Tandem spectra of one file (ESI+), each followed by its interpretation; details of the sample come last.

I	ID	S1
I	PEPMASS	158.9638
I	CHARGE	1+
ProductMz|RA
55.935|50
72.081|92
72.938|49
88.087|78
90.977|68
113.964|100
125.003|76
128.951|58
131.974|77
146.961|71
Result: Unknown. RT = 1.4 min

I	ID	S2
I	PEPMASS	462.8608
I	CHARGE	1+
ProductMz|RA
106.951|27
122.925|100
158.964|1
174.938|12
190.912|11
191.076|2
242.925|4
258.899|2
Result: Likely inorganic or metal-containing ion. RT = 1.4 min

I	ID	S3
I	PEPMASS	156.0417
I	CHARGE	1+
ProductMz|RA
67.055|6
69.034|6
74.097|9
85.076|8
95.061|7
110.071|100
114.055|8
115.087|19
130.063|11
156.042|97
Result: Unassigned. RT = 1.5 min

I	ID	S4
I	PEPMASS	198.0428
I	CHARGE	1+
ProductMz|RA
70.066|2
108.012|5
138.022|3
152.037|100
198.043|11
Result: [M+H]+ of C5H11NO5S; best candidate, uncertain: Tauropine, CC(NCCS(=O)(=O)O)C(=O)O. Likely class: Carboxylic acids and derivatives. RT = 1.5 min.
Chance of each structure for C5H11NO5S [M+H]+: Tauropine, CC(NCCS(=O)(=O)O)C(=O)O, p=0.54; other, p=0.46
Peaks: m/z 198.043 precursor; m/z 152.037 C4H10NO3S+ (loss of CH2O2); m/z 108.012 C2H6NO2S+ (loss of C3H6O3)

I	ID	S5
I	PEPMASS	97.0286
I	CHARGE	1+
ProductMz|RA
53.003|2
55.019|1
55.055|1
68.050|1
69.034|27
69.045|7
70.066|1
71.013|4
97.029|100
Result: C5H5O2+; most likely C5H4O2 as [M+H]+. No structure assigned. RT = 1.5 min.
Chance of each structure for C5H4O2 [M+H]+: 4-Pyrone, O=c1ccocc1, p=0.45; C#CC(=O)C=CO (in silico), p=0.05; C=COC#CC=O (in silico), p=0.03; other, p=0.47
Peaks: m/z 97.029 precursor; m/z 71.013 C3H3O2+ (loss of C2H2); m/z 69.034 C4H5O+ (loss of CO); m/z 53.003 C3HO+ (loss of C2H4O)

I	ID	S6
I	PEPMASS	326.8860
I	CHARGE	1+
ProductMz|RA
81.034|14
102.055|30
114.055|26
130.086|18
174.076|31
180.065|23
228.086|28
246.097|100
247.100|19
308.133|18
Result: Fragments with one fitting formula: 114.055 C5H8NO2+, 102.055 C4H8NO2+, 81.034 C5H5O+. RT = 1.4 min

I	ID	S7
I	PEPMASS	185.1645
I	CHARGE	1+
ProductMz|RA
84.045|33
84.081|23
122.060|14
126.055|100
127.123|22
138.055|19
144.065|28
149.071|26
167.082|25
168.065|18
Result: Ion formula probably C10H21N2O+. This spectrum alone may not be enough to confirm it. Some main peaks are unassigned, so the spectrum may be mixed. RT = 1.5 min

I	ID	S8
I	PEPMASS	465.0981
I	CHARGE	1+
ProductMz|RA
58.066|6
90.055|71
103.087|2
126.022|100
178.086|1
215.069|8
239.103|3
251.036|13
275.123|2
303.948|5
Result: Formula candidates: C13H23N4NaO11P+ (score 0.63, explains 87%); C19H22N4O6PS+ (score 0.37, explains 87%). Top candidate: [M+Na]+ of C13H23N4O11P. If C13H23N4NaO11P+: fragments: 90.055 C3H8NO2+, 58.066 C3H8N+. RT = 1.5 min

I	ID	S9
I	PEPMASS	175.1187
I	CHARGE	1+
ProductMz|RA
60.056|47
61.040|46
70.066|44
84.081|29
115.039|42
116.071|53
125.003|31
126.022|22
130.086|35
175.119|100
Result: [M+H]+ of C6H14N4O2; best candidate, uncertain: Arginine, NC(N)=NCCCC(N)C(=O)O. Likely class: Carboxylic acids and derivatives. RT = 1.4 min.
Chance of each structure for C6H14N4O2 [M+H]+: Arginine, NC(N)=NCCCC(N)C(=O)O, p=0.56; other, p=0.44
Peaks: m/z 175.119 precursor; m/z 116.071 C5H10NO2+ (loss of CH5N3); m/z 84.081 C5H10N+ (loss of CH5N3O2); m/z 70.066 C4H8N+

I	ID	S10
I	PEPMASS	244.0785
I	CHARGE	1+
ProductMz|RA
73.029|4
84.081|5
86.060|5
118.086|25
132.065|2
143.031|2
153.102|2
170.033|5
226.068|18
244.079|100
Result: Ion formula probably C8H15NNaO6+. RT = 1.6 min.
Peaks: m/z 244.079 precursor; m/z 226.068 C8H13NNaO5+ (loss of H2O); m/z 143.031 C4H8NaO4+; m/z 132.065 C5H10NO3+; m/z 118.086 C5H12NO2+; m/z 86.060 C4H8NO+; m/z 84.081 C5H10N+; m/z 73.029 C3H5O2+

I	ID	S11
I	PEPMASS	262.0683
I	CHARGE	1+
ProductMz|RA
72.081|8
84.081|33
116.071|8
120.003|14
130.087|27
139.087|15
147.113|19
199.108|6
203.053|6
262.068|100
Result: Fragments with one fitting formula: 116.071 C5H10NO2+. RT = 1.4 min

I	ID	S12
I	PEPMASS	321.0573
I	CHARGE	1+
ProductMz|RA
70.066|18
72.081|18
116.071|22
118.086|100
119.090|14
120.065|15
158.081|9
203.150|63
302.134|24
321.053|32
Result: Fragments with one fitting formula: 120.065 C4H10NO3+, 118.086 C5H12NO2+, 116.071 C5H10NO2+. RT = 1.5 min

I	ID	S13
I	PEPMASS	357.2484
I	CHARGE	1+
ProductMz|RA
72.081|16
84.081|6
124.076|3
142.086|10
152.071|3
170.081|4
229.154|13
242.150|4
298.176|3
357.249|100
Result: Precursor loses C3H9N to 298.176. Fragments with one fitting formula: 170.081 C8H12NO3+, 152.071 C8H10NO2+, 142.086 C7H12NO2+, 124.076 C7H10NO+, 84.081 C5H10N+. RT = 1.5 min

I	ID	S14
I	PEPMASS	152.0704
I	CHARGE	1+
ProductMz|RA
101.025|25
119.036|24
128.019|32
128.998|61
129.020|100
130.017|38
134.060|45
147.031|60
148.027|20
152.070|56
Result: Composition C8H10NO2+; not identified further. Possibly formed in the source. Some main peaks are unassigned, so the spectrum may be mixed. RT = 1.4 min

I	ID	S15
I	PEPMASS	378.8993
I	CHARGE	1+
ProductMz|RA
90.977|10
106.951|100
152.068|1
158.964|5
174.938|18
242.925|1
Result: Likely inorganic or metal-containing ion. RT = 1.3 min

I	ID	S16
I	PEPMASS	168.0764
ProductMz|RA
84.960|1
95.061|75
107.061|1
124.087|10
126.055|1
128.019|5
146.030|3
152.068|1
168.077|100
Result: [M+H]+ of C7H9N3O2, probably Spinacine, O=C(O)C1Cc2[nH]cnc2CN1. Likely class: Carboxylic acids and derivatives. RT = 1.3 min.
Chance of each structure for C7H9N3O2 [M+H]+: Spinacine, O=C(O)C1Cc2[nH]cnc2CN1, p=0.85; other, p=0.15
Peaks: m/z 168.077 precursor; m/z 124.087 C6H10N3+ (loss of CO2); m/z 95.061 C5H7N2+ (loss of C2H3NO2)

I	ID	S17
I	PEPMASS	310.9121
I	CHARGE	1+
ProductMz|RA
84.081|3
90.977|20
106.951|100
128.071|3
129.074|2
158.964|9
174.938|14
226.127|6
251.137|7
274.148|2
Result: Likely inorganic or metal-containing ion. RT = 1.4 min

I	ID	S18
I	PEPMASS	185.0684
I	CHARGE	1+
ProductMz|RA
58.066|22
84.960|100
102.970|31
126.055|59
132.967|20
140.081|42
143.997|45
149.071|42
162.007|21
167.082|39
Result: Fragments with one fitting formula: 126.055 C6H8NO2+. RT = 1.3 min

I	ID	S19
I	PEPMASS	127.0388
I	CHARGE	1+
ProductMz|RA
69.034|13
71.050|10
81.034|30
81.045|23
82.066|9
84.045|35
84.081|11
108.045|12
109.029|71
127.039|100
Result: Precursor loses H2O to 109.029, CH2O2 to 81.034. Fragments with one fitting formula: 109.029 C6H5O2+, 81.045 C4H5N2+, 81.034 C5H5O+. RT = 1.6 min

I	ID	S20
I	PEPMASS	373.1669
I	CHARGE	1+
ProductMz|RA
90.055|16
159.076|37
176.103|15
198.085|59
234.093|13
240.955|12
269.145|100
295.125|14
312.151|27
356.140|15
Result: Precursor loses NH3 to 356.140. Fragments with one fitting formula: 159.076 C6H11N2O3+, 90.055 C3H8NO2+. RT = 1.5 min

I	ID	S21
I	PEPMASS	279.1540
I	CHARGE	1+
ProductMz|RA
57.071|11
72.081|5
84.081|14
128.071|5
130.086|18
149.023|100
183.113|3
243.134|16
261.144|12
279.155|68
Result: Precursor loses H2O to 261.144, 2 H2O to 243.134. Fragments with one fitting formula: 130.086 C6H12NO2+, 84.081 C5H10N+. RT = 1.4 min

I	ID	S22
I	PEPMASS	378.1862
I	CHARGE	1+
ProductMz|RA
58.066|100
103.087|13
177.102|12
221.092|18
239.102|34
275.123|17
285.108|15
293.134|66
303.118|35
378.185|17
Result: Fragments with one fitting formula: 103.087 C4H11N2O+. RT = 1.6 min

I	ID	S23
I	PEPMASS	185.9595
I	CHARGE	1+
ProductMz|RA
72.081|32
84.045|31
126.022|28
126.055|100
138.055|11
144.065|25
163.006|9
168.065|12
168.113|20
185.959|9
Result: Unassigned. RT = 1.4 min

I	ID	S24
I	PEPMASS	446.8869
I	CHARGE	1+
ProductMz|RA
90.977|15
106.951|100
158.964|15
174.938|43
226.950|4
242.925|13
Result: Likely inorganic or metal-containing ion. RT = 1.4 min

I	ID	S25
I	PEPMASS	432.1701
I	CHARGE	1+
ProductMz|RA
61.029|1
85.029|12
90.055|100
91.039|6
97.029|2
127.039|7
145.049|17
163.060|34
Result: Ion formula probably C15H30NO13+. RT = 1.5 min.
Peaks: m/z 163.060 C6H11O5+; m/z 145.049 C6H9O4+; m/z 127.039 C6H7O3+; m/z 91.039 C3H7O3+; m/z 85.029 C4H5O2+

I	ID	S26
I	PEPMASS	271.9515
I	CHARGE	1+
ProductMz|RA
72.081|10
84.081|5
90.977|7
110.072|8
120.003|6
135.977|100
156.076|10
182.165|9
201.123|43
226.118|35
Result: No annotation. RT = 1.4 min

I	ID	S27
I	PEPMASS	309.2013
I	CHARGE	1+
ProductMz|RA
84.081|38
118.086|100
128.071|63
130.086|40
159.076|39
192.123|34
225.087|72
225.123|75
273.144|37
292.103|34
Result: Fragments with one fitting formula: 130.086 C6H12NO2+, 118.086 C5H12NO2+. RT = 1.5 min

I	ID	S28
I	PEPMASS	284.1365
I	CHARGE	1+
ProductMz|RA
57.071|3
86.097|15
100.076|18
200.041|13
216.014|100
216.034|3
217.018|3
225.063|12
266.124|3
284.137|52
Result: Precursor loses C3H9N to 225.063. Fragments with one fitting formula: 100.076 C5H10NO+, 86.097 C5H12N+. RT = 1.4 min

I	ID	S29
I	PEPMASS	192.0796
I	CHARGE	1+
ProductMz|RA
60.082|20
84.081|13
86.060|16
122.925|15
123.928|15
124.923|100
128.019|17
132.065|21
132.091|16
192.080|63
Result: Fragments with one fitting formula: 86.060 C4H8NO+, 84.081 C5H10N+. RT = 1.4 min

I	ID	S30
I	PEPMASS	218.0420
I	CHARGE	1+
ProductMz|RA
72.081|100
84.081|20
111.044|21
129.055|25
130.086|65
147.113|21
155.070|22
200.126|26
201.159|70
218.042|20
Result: Fragments with one fitting formula: 111.044 C6H7O2+. RT = 1.4 min

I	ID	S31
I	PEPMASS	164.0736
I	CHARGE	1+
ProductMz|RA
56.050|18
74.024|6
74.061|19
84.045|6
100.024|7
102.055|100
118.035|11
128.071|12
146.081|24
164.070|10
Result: [M]+ of C6H14NO2S, probably S-methylmethionine, C[S+](C)CCC(N)C(=O)O. Likely class: Carboxylic acids and derivatives. RT = 1.4 min.
Chance of each structure for C6H14NO2S [M]+: S-methylmethionine, C[S+](C)CCC(N)C(=O)O, p=0.86; other, p=0.14
Peaks: m/z 128.071 C6H10NO2+ (loss of H4S); m/z 102.055 C4H8NO2+ (*CCC(N)C(=O)O); m/z 84.045 C4H6NO+ (loss of C2H8OS); m/z 74.061 C3H8NO+ (loss of C3H6OS); m/z 74.024 C2H4NO2+ (loss of C4H10S); m/z 56.050 C3H6N+

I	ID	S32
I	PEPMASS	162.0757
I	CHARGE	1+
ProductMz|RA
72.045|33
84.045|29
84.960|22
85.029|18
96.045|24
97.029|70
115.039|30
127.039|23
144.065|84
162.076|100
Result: Precursor loses H2O to 144.065, H2O + NH3 to 127.039. Fragments with one fitting formula: 144.065 C6H10NO3+, 115.039 C5H7O3+, 96.045 C5H6NO+, 85.029 C4H5O2+, 84.045 C4H6NO+. RT = 1.4 min

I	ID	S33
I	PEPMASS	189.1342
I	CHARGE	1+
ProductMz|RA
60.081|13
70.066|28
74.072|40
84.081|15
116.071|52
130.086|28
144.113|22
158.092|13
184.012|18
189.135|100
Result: [M+H]+ of C7H16N4O2, probably Targinine, CNC(=N)NCCCC(N)C(=O)O. Likely class: Carboxylic acids and derivatives. RT = 1.5 min.
Chance of each structure for C7H16N4O2 [M+H]+: Targinine, CNC(=N)NCCCC(N)C(=O)O, p=0.77; other, p=0.23
Peaks: m/z 189.135 precursor; m/z 158.092 C6H12N3O2+ (loss of CH5N); m/z 144.113 C6H14N3O+ (loss of CH3NO); m/z 130.086 C6H12NO2+ (loss of CH5N3); m/z 116.071 C5H10NO2+ (*CCCC(N)C(=O)O); m/z 84.081 C5H10N+; m/z 70.066 C4H8N+; m/z 60.081 C3H10N+

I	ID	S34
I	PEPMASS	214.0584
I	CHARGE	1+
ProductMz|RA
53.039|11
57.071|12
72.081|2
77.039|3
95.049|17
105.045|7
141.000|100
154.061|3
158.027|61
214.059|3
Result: Composition C6H13KN3O3+; not identified further. Another ion of the same compound would help confirm this. Some main peaks are unassigned, so the spectrum may be mixed. RT = 1.5 min

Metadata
Sample origin: Mus musculus
Treatment: high-fat diet
Title: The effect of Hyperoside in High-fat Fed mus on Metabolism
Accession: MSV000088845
